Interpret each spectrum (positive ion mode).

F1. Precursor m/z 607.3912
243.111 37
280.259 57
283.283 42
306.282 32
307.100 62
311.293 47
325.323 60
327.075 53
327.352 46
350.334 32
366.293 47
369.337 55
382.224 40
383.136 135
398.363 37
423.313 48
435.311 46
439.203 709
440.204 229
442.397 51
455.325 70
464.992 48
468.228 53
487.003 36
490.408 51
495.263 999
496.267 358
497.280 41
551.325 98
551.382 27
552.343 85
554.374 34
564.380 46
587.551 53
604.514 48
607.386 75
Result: Ion formula probably C38H56O4P+. A better scan would help confirm this. (p = 0.80). tR 10.6 min.
Annotated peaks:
439.203 = C26H32O4P+ (C12H24 lost)
495.263 = C30H40O4P+ (C8H16 lost)
497.280 = C30H42O4P+ (C8H14 lost)
551.325 = C34H48O4P+ (C4H8 lost)
607.386 = precursor

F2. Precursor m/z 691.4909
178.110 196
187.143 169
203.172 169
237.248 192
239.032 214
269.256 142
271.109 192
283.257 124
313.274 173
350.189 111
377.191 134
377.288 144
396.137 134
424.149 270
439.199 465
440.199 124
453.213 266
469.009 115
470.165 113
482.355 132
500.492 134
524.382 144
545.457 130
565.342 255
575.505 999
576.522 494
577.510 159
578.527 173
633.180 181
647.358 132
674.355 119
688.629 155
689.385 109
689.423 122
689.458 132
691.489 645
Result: Ion formula probably C42H68NaO6+. Much of the strong signal is not assigned to this ion. tR 10.6 min.

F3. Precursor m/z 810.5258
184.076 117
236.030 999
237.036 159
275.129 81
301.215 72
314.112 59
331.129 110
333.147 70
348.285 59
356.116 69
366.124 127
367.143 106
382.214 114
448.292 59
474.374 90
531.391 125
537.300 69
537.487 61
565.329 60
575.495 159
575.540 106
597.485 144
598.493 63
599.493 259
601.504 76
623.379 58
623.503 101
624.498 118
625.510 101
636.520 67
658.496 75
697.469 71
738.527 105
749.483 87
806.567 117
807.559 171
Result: Likely the lipid PS 36:2 (C42H78NO10P, [M+Na]+). Another ion of the same compound would help confirm this. (p = 0.87). tR 10.7 min.
Annotated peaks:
184.076 = C12H10NO+
236.030 = C5H12NNaO6P+
275.129 = C16H19O4+
314.112 = C12H22NNaO5P+
575.540 = C38H71O3+
601.504 = C35H69O7+

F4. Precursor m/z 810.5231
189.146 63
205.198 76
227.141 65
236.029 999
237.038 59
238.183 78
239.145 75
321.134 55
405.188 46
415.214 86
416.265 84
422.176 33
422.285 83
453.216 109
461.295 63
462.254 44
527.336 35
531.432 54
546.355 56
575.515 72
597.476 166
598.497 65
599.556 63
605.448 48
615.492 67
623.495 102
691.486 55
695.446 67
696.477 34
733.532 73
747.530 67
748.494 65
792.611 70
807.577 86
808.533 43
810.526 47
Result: Ion formula probably C42H78NNaO10P+. (p = 0.69). tR 10.7 min.
Annotated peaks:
236.029 = C5H12NNaO6P+
237.038 = C11H9O6+
321.134 = C17H21O6+
416.265 = C21H38NO7+
615.492 = C39H68O3P+ (C3H10NNaO7 lost)
691.486 = C35H73NaO9P+ (C7H5NO lost)
810.526 = precursor

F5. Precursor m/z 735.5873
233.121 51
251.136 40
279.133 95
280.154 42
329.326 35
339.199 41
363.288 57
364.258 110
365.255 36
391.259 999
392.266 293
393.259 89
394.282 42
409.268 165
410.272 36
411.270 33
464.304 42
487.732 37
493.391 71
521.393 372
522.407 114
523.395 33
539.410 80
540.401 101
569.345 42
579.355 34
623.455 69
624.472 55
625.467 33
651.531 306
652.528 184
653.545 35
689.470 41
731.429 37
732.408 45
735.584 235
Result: Ion formula probably C43H79N2O7+. (p = 0.59). tR 10.7 min.
Annotated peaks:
279.133 = C14H19N2O4+
280.154 = C15H22NO4+
363.288 = C23H39O3+
391.259 = C22H35N2O4+
392.266 = C22H36N2O4+•
393.259 = C18H37N2O7+
409.268 = C22H37N2O5+
521.393 = C30H53N2O5+
540.401 = C31H56O7+•
651.531 = C38H71N2O6+ (C5H8O lost)
652.528 = C42H70NO4+ (CH9NO3 lost)
735.584 = precursor

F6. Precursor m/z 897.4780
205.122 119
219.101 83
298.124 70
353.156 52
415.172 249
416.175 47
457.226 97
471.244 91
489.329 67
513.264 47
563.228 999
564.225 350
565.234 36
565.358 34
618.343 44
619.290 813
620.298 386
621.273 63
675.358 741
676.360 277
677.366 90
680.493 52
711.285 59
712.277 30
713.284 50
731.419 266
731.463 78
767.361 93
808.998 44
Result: Ion formula probably C53H69O12+. (p = 0.57). tR 10.7 min.
Ranked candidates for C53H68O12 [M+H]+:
14% CC(C)(C)c1cc(CCC(=O)OCC(COC(=O)CCc2ccc(O)cc2)(COC(=O)CCc2ccc(O)cc2)COC(=O)CCc2cc(C(C)(C)C)c(O)c(C(C)(C)C)c2)ccc1O (in silico)
86% not listed
Annotated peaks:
205.122 = C13H17O2+
219.101 = C13H15O3+
457.226 = C19H37O12+
471.244 = C20H39O12+
513.264 = C33H37O5+
563.228 = C32H35O9+
619.290 = C36H43O9+
620.298 = C36H44O9+•
677.366 = C40H53O9+
731.463 = C49H63O5+ (C4H6O7 lost)

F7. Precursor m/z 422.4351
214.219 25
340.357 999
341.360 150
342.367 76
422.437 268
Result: Ion formula probably C28H56NO+. A better scan would help confirm this. (p = 0.90). tR 10.8 min.
Ranked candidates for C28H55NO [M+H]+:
31% N-cyclohexyldocosanamide, CCCCCCCCCCCCCCCCCCCCCC(=O)NC1CCCCC1
69% not listed
Annotated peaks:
340.357 = C22H46NO+ (C6H10 lost)
422.437 = precursor

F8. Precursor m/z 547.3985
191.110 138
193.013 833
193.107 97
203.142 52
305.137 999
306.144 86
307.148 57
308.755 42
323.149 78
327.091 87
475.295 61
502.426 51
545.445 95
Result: C33H55O6+; most likely C33H54O6 as [M+H]+. No structure assigned. Likely class: Benzene and substituted derivatives. (p = 0.95). tR 10.8 min.
Ranked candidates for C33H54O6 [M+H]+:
27% Tris(2-ethylhexyl)trimellitate, CCCCC(CC)COC(=O)c1ccc(C(=O)OCC(CC)CCCC)c(C(=O)OCC(CC)CCCC)c1
19% trioctyl benzene-1,2,4-tricarboxylate, CCCCCCCCOC(=O)c1ccc(C(=O)OCCCCCCCC)c(C(=O)OCCCCCCCC)c1
5% tris(6-methylheptyl) benzene-1,2,4-tricarboxylate, CC(C)CCCCCOC(=O)c1ccc(C(=O)OCCCCCC(C)C)c(C(=O)OCCCCCC(C)C)c1
4% trioctan-2-yl benzene-1,2,4-tricarboxylate, CCCCCCC(C)OC(=O)c1ccc(C(=O)OC(C)CCCCCC)c(C(=O)OC(C)CCCCCC)c1
45% not listed
Annotated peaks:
193.013 = C9H5O5+
193.107 = C8H17O5+
305.137 = C17H21O5+
323.149 = C17H23O6+

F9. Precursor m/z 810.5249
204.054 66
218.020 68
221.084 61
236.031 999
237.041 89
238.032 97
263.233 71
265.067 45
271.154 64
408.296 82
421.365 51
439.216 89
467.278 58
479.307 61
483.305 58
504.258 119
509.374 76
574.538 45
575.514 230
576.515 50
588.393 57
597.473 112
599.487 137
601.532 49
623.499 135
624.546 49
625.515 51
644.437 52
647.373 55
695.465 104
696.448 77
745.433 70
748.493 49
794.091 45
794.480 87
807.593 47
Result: Ion formula probably C42H78NNaO10P+. (p = 0.60). tR 10.8 min.
Annotated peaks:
218.020 = C5H10NNaO5P+
271.154 = C14H23O5+
408.296 = C20H42NO7+
467.278 = C22H44O8P+
574.538 = C34H72NO5+
597.473 = C35H65O7+
695.465 = C39H68O8P+ (C3H10NNaO2 lost)

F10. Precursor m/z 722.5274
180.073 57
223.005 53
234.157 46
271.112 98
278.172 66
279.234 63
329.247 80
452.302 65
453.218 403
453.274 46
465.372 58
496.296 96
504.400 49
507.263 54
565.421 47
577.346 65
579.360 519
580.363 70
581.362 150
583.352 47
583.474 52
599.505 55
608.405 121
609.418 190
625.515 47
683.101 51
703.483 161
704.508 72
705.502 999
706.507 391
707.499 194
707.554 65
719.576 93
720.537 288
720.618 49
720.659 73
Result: Ranked ion formulas (unconfirmed): C47H68N3O3+ (score 0.12, explains 68%). Precursor loses NH3 to 705.502. tR 11.0 min.

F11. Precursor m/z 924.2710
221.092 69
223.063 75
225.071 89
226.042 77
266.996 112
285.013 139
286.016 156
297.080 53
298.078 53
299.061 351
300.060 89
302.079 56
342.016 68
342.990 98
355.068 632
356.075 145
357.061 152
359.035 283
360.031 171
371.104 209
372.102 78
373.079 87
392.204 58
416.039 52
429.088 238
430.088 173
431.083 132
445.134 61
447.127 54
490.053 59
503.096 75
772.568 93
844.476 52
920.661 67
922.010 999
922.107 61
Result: Reads as siloxane background ion. (p = 0.95). tR 11.0 min.

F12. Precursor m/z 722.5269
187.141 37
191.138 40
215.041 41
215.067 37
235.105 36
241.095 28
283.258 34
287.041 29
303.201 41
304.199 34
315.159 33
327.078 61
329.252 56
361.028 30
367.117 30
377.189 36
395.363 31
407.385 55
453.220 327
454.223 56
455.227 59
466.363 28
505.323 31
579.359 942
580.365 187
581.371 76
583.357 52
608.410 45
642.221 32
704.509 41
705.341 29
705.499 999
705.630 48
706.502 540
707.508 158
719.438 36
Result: Ion formula probably C45H73NO4P+. Another ion of the same compound would help confirm this. (p = 0.58). tR 11.0 min.
Annotated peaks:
327.078 = C18H16O4P+
453.220 = C27H34O4P+
579.359 = C36H52O4P+ (C9H21N lost)
580.365 = C36H53O4P+•
705.499 = C45H70O4P+ (NH3 lost)

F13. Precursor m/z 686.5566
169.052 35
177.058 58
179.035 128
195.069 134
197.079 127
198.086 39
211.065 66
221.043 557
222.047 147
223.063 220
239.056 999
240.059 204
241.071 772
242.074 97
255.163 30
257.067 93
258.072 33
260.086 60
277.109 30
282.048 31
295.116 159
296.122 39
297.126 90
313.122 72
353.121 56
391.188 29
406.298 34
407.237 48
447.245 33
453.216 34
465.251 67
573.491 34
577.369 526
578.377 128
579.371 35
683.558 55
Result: Ion formula probably C39H76NO8+. A better scan would help confirm this. (p = 0.82). tR 11.1 min.
Annotated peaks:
221.043 = C11H9O5+
239.056 = C11H11O6+
241.071 = C11H13O6+
295.116 = C15H19O6+

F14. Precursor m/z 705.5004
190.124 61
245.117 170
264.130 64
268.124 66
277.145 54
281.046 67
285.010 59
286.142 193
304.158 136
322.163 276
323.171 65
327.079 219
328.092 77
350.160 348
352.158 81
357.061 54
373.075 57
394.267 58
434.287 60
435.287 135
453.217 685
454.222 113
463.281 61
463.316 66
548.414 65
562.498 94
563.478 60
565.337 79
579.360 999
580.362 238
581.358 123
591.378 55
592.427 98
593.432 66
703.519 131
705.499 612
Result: Ion formula probably C45H70O4P+. A better scan would help confirm this. tR 11.2 min.

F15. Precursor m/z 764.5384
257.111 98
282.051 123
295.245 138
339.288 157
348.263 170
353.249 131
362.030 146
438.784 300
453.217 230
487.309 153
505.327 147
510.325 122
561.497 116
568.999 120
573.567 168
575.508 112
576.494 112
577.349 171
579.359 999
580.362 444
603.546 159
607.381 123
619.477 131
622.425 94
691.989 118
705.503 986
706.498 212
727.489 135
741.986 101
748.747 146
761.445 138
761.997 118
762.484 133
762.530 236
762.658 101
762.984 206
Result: Ion formula probably C40H79NO10P+. A better scan would help confirm this. tR 11.3 min.

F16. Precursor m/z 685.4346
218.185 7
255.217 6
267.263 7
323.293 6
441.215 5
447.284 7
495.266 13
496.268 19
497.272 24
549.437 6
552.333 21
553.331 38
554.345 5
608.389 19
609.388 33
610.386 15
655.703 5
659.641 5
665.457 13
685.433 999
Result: Ion formula probably C42H63NaO4P+. Another ion of the same compound would help confirm this. tR 11.3 min.

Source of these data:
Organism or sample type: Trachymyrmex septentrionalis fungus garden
Mass spectrometer: maXis
Study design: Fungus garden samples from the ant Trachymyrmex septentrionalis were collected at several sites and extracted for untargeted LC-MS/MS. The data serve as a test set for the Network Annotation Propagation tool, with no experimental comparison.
Material: fungus garden
Method: C18 reversed phase, ESI, maXis Q-TOF
Extract: dichloromethane/methanol
Dataset: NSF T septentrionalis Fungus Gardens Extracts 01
